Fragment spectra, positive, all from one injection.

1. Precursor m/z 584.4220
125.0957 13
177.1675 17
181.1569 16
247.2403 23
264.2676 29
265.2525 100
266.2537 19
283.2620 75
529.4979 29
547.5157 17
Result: Not annotated. Elutes at 716 s.

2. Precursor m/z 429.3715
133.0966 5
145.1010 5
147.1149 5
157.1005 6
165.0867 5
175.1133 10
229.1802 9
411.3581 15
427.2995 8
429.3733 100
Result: Composition C29H49O2+; not identified further. This scan alone may not settle the call. Elutes at 687 s.

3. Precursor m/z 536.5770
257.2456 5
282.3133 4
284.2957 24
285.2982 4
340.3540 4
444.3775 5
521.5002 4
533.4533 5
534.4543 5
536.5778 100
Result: Tentative composition C36H74NO+. Elutes at 702 s.

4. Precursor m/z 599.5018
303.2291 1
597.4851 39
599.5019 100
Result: Ion C37H68NaO4+, likely [M+Na]+ of C37H68O4; structure open. Elutes at 697 s.

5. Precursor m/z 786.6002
146.9804 4
184.0731 100 C5H15NO4P+
185.0744 8
264.2686 9 C18H34N+
265.2679 6
767.6445 4
782.5729 5
783.5685 7
784.5833 20
786.5978 21 precursor
Result: Composition C44H85NO8P+; not identified further. This scan alone may not settle the call. Elutes at 694 s.

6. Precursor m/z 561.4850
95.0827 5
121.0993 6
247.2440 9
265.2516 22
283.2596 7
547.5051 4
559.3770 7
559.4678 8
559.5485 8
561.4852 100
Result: Composition C34H66NaO4+; not identified further. This ion alone may not settle the call. Elutes at 708 s.

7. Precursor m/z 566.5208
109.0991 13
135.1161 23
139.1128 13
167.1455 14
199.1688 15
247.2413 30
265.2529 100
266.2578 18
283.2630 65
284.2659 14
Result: Small ions: 135.1161 C10H15+. Elutes at 711 s.

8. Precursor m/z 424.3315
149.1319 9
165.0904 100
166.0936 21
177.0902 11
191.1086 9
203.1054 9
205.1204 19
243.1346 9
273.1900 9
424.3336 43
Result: Small ions: 149.1319 C11H17+. Elutes at 699 s.

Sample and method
Source: Homo sapiens
Acquired on: maXis
Study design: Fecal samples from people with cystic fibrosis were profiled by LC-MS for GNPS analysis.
Material: feces
Clinical group: cystic fibrosis
Project: CF Fecal study
